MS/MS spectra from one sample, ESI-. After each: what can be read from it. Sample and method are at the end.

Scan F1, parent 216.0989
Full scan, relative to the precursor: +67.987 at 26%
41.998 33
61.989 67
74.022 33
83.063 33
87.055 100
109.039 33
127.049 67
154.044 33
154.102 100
Neutral losses: C5H7NO3 to 87.055. Assigned ions: 87.055 C3H7N2O-, 41.998 CNO-. Ion formula C8H14N3O4-; adduct and structure open. Elutes at 372 s.

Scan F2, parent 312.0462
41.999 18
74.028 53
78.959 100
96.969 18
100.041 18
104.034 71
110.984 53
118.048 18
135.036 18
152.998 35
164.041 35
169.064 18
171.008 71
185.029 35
By mass alone: 104.034 C3H6NO3-, 100.041 C4H6NO2-. Tentative formulas, best first: C13H15NO4PS-, score 0.53; C9H15NO9P-, score 0.13. If right, neutral C13H16NO4PS, [M-H]-. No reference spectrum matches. Elutes at 372 s.

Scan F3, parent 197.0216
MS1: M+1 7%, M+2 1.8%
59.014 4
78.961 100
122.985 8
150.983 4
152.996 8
Tentative composition C6H10ClO5-. Another ion of the same compound would help confirm this. Elutes at 373 s.

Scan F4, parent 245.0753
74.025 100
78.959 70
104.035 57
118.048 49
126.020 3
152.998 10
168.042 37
Tentative composition C7H12F3N2O4-. Another ion of the same compound would help confirm this. Elutes at 373 s.

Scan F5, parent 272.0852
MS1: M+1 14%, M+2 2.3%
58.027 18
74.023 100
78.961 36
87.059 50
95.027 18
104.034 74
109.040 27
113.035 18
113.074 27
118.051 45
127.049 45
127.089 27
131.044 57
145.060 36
By mass alone: 118.051 C4H8NO3-, 113.035 C4H5N2O2-, 109.040 C5H5N2O-, 104.034 C3H6NO3-, 74.023 C2H4NO2-. Often a marker: 74.023 (glycinate); isomers are possible. No formula scored well. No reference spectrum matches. Elutes at 373 s.

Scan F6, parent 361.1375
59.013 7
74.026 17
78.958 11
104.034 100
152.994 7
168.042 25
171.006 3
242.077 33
By mass alone: 104.034 C3H6NO3-, 74.026 C2H4NO2-, 59.013 C2H3O2-. Often a marker: 74.026 (glycinate); isomers are possible. No formula scored well. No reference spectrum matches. Elutes at 373 s.

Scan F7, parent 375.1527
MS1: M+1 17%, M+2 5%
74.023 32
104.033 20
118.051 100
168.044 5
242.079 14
By mass alone: 118.051 C4H8NO3-, 74.023 C2H4NO2-. Often a marker: 74.023 (glycinate); isomers are possible. Tentative formulas, best first: C14H23N4O8-, score 0.22. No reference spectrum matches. Elutes at 373 s.

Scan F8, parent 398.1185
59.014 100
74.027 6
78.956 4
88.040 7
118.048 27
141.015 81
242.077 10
By mass alone: 88.040 C3H6NO2-, 59.014 C2H3O2-. No formula scored well. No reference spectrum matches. Elutes at 373 s.

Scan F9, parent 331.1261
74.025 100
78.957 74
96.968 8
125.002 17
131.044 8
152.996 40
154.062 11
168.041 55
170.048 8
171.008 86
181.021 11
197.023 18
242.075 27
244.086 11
By mass alone: 74.025 C2H4NO2-. Often a marker: 74.025 (glycinate); isomers are possible. No formula scored well. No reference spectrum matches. Elutes at 374 s.

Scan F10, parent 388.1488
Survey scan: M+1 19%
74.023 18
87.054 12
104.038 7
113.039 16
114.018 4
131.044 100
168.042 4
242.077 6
By mass alone: 113.039 C9H5-, 74.023 C2H4NO2-. Often a marker: 74.023 (glycinate); isomers are possible. No formula scored well. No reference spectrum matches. Elutes at 374 s.

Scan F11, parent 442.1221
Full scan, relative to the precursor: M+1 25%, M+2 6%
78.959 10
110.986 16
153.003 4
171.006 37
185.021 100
Tentative formulas, best first: C14H25N3O11P-, score 0.31. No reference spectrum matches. Elutes at 374 s.

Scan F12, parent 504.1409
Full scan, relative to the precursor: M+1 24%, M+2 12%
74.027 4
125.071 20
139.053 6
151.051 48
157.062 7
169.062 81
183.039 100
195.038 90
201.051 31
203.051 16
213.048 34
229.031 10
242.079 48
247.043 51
No formula scored well. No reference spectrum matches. Elutes at 374 s.

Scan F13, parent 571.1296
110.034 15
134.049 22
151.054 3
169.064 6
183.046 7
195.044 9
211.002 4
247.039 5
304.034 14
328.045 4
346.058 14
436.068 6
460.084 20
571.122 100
No formula scored well. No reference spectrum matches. Elutes at 374 s.

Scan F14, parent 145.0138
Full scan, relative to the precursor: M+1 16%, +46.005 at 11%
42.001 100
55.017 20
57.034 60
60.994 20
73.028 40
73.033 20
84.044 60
Main product ions: 73.028 C3H5O2-, 57.034 C3H5O-. Ion C5H5O5-, likely [M-H]- of C5H6O5; structure open. Much of the strong signal is not assigned to this ion. Elutes at 374 s.

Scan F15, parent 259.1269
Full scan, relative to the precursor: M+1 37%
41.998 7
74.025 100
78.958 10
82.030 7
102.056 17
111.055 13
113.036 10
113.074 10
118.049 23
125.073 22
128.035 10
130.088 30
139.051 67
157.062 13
By mass alone: 102.056 C4H8NO2-, 74.025 C2H4NO2-. Often a marker: 74.025 (glycinate); isomers are possible. No formula scored well. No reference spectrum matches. Elutes at 374 s.

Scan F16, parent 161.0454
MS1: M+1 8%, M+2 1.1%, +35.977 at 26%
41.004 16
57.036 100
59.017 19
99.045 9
Ion formula C6H9O5-; adduct and structure open. This scan alone may not settle the call. Elutes at 375 s.

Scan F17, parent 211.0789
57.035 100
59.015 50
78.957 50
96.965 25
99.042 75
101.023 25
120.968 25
By mass alone: 59.015 C2H3O2-, 57.035 C3H5O-. No formula scored well. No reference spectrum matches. Elutes at 375 s.

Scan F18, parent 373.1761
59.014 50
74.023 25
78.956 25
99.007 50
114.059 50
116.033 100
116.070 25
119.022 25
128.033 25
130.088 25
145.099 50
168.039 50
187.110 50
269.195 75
Tentative composition C20H25N2O5-. Much of the strong signal is not assigned to this ion. The spectrum may be mixed. Elutes at 375 s.

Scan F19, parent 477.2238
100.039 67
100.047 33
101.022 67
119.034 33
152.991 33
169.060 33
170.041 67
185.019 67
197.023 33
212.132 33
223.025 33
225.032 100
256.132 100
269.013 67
Tentative composition C24H33N2O8-. Elutes at 375 s.

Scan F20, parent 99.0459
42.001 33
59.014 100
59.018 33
Ion formula C5H7O2-; adduct and structure open. Possibly formed in the source. Elutes at 376 s.

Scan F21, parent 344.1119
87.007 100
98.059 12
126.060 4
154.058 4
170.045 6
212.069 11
Neutral losses: C5H8O4 to 212.069. Tentative composition C13H18N3O8-. This scan alone may not settle the call. Elutes at 376 s.

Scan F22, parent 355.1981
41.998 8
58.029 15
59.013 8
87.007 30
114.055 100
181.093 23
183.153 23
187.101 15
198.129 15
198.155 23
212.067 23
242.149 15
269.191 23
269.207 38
Tentative composition C16H27N4O5-. This scan alone may not settle the call. Elutes at 376 s.

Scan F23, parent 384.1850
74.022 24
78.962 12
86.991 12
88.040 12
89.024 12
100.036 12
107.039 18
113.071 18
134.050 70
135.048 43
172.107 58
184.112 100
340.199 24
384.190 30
By mass alone: 89.024 C3H5O3-, 88.040 C3H6NO2-. No formula scored well. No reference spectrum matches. Elutes at 376 s.

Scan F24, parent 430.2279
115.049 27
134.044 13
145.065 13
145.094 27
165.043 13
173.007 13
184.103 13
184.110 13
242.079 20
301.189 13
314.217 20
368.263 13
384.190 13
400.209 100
No formula scored well. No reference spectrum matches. Elutes at 376 s.

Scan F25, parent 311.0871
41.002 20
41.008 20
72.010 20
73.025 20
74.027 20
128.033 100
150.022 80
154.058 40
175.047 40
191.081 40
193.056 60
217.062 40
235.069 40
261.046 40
By mass alone: 72.010 C2H2NO2-, 41.002 C2HO-. No formula scored well. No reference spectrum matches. Elutes at 376 s.

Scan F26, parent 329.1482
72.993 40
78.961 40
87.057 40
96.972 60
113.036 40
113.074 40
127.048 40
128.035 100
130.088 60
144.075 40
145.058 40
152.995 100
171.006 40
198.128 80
By mass alone: 128.035 C5H6NO3-, 87.057 C3H7N2O-, 72.993 C2HO3-. No formula scored well. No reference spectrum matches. Elutes at 376 s.

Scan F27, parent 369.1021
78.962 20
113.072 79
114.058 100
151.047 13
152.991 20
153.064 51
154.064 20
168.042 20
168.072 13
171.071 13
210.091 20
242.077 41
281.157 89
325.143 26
By mass alone: 113.072 C5H9N2O-. No formula scored well. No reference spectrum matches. The spectrum may be mixed. Elutes at 376 s.

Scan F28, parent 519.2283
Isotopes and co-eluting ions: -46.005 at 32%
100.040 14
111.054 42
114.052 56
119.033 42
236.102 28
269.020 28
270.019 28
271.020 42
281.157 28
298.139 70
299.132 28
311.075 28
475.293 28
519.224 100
By mass alone: 100.040 C4H6NO2-. No formula scored well. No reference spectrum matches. Elutes at 376 s.

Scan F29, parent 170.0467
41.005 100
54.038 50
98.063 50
Neutral losses: C5H7NO3 to 41.005. Tentative composition C7H8NO4-. Possibly formed in the source. Much of the strong signal is not assigned to this ion. The spectrum may be mixed. Elutes at 377 s.

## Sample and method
Sample origin: Homo sapiens
MS platform: ABI Sciex 6600 TripleTOF
Strain: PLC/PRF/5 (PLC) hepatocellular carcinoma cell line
Material: Cultured cells
Genotype: wild type
Run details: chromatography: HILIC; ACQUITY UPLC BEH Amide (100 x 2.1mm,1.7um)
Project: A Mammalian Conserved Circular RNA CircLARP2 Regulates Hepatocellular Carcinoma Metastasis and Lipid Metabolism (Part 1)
